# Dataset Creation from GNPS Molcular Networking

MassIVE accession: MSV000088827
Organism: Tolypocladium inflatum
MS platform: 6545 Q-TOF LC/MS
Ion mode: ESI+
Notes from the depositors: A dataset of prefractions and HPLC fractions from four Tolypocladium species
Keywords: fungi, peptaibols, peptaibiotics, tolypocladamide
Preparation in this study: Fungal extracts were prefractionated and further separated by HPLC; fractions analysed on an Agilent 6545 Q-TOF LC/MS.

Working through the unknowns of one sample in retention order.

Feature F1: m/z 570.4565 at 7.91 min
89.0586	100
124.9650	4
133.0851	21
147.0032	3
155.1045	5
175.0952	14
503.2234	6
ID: Ion C29H64NO9+, likely [M+NH4]+ of C29H60O9; structure open. Class: Organooxygen compounds. This scan alone may not settle the call. Confidence 0.90.
Candidates for C29H60O9 [M+NH4]+, with the chance of each: CCCCCCCCCCCC(C)OCCOCCOCCOCCOCCOCCOCCOCCO, p=0.23; CCCCCCCCCCCCCOCCOCCOCCOCCOCCOCCOCCOCCO, p=0.13; CCCCCCCCCCC(CC)OCCOCCOCCOCCOCCOCCOCCOCCO (in silico), p=0.03; CCCCCCC(CCCCCC)OCCOCCOCCOCCOCCOCCOCCOCCO (in silico), p=0.03; none of these, p=0.58
Fragment ions: 175.0952 C8H15O4+; 133.0851 C6H13O3+; 89.0586 C4H9O2+

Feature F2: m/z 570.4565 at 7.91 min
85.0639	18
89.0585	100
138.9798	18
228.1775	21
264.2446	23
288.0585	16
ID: Composition C29H64NO9+; not identified further. This scan alone may not settle the call.

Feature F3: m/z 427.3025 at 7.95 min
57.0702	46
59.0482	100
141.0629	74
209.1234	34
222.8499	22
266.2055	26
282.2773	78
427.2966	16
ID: Low-mass fragments fit 59.0482 C3H7O+, 57.0702 C4H9+.

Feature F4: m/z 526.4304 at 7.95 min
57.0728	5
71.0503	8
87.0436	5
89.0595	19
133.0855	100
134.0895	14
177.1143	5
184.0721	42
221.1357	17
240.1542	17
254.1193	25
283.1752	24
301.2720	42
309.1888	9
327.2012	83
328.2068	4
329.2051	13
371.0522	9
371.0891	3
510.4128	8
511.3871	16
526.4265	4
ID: Low-mass fragments fit 89.0595 C4H9O2+, 87.0436 C4H7O2+. Commonly read as 89.0595 (polyethylene glycol unit), though other structures fit.

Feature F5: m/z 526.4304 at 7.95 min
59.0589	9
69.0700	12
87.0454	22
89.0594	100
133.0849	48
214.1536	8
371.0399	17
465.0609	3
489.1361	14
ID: Tentative composition C27H60NO8+. Confidence 0.56.
Candidates for C27H56O8 [M+NH4]+, with the chance of each: CCCCCCCCCCCCCOCCOCCOCCOCCOCCOCCOCCO, p=0.13; CC(C)CCCCCCCCCCOCCOCCOCCOCCOCCOCCOCCO, p=0.03; CCCCC(CCCC)(CCCC)OOCCOCCOCCOCCCCOCCOCCO, p=0.03; none of these, p=0.81
Fragment ions: 69.0700 C5H9+

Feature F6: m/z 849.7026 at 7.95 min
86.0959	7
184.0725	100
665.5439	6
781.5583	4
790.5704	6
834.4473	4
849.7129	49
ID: Tentative composition C47H98N2O8P+. Confidence 0.65.
Fragment ions: 849.7129 C47H98N2O8P+ precursor; 665.5439 C37H78O7P+; 184.0725 C5H15NO4P+; 86.0959 C5H12N+

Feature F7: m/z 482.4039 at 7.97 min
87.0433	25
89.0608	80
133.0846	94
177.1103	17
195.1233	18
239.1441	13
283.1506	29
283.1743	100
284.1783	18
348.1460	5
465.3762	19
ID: Tentative composition C25H56NO7+. This spectrum alone may not be enough to confirm it.

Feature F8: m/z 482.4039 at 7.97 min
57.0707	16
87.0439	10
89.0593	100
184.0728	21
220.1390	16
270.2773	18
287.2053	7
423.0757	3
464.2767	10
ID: Low-mass fragments fit 89.0593 C4H9O2+, 87.0439 C4H7O2+, 57.0707 C4H9+. Commonly read as 89.0593 (polyethylene glycol unit), though other structures fit.

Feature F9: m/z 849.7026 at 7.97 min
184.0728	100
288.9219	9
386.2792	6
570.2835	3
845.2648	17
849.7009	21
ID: Probably PC 39:0, C47H94NO8P, as [M+NH4]+. Confidence 0.75.
Fragment ions: 849.7009 C47H98N2O8P+ precursor; 386.2792 C21H41NO3P+; 184.0728 C5H15NO4P+

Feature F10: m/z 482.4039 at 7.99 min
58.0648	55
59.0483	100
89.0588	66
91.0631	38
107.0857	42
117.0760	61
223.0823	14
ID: Low-mass fragments fit 107.0857 C8H11+, 89.0588 C4H9O2+, 59.0483 C3H7O+, 58.0648 C3H8N+. Commonly read as 89.0588 (polyethylene glycol unit), though other structures fit.

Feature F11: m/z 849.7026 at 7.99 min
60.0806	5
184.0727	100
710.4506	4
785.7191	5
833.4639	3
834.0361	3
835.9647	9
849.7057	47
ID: Tentative composition C47H98N2O8P+. Confidence 0.65.
Fragment ions: 849.7057 C47H98N2O8P+ precursor; 184.0727 C5H15NO4P+; 60.0806 C3H10N+

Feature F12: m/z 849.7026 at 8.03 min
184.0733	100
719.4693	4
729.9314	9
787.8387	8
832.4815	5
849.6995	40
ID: Probably PC 39:0, C47H94NO8P, as [M+NH4]+. Confidence 0.75.
Fragment ions: 849.6995 C47H98N2O8P+ precursor; 184.0733 C5H15NO4P+

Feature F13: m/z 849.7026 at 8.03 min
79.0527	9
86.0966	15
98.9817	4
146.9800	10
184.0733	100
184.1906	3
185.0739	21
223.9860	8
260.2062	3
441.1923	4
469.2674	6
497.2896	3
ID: Tentative composition C47H98N2O8P+. Confidence 0.71.
Fragment ions: 469.2674 C20H42N2O8P+; 184.0733 C5H15NO4P+; 86.0966 C5H12N+

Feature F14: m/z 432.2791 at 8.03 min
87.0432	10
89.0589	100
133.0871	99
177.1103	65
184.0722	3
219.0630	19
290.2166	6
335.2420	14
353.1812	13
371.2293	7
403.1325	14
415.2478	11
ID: Tentative composition C18H42NO10+. This spectrum alone may not be enough to confirm it.

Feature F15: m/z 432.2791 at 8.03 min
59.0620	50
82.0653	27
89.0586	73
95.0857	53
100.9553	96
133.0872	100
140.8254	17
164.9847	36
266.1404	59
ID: Low-mass fragments fit 95.0857 C7H11+, 89.0586 C4H9O2+, 82.0653 C5H8N+. Commonly read as 89.0586 (polyethylene glycol unit), though other structures fit.

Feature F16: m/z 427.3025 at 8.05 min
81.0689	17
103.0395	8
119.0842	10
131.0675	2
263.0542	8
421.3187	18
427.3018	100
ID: Tentative composition C22H44NaO6+.

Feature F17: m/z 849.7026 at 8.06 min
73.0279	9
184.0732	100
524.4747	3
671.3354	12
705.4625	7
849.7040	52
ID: Probably PC 39:0, C47H94NO8P, as [M+NH4]+. Confidence 0.75.
Fragment ions: 849.7040 C47H98N2O8P+ precursor; 184.0732 C5H15NO4P+; 73.0279 C3H5O2+

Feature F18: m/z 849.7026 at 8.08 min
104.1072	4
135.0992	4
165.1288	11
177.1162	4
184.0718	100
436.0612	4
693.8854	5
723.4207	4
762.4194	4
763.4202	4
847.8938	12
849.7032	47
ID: Probably PC 39:0, C47H94NO8P, as [M+NH4]+. Confidence 0.79.
Fragment ions: 849.7032 C47H98N2O8P+ precursor; 184.0718 C9H12O4+•; 104.1072 C5H14NO+

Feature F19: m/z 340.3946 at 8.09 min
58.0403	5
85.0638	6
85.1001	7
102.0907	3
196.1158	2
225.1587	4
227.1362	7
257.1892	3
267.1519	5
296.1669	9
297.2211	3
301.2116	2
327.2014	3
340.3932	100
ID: Composition C23H50N+; not identified further. This scan alone may not settle the call.

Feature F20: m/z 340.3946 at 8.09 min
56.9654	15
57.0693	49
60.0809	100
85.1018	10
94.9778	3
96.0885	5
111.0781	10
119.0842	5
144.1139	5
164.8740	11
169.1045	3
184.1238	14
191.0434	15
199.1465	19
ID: Tentative composition C23H50N+. Confidence 0.68.
Fragment ions: 85.1018 C6H13+; 60.0809 C3H10N+; 57.0693 C4H9+

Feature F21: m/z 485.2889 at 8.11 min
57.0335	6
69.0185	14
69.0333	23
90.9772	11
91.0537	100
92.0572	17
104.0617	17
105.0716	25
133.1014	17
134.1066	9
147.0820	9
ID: [M+H]+ of C29H40O6, probably CCCc1ccc(C2OC(C(O)CO)C3OC(c4ccc(CCC)cc4)OC(CCC)C3O2)cc1. Confidence 0.73.
Candidates for C29H40O6 [M+H]+, with the chance of each: CCCc1ccc(C2OC(C(O)CO)C3OC(c4ccc(CCC)cc4)OC(CCC)C3O2)cc1, p=0.73; none of these, p=0.27
Fragment ions: 133.1014 C10H13+; 104.0617 C8H8+•; 91.0537 C7H7+ benzyl/tropylium; 69.0333 C4H5O+; 57.0335 C3H5O+

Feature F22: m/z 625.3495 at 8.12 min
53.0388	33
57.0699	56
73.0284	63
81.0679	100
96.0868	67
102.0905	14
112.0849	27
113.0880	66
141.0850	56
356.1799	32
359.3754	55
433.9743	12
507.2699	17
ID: Low-mass fragments fit 73.0284 C3H5O2+, 57.0699 C4H9+, 53.0388 C4H5+.
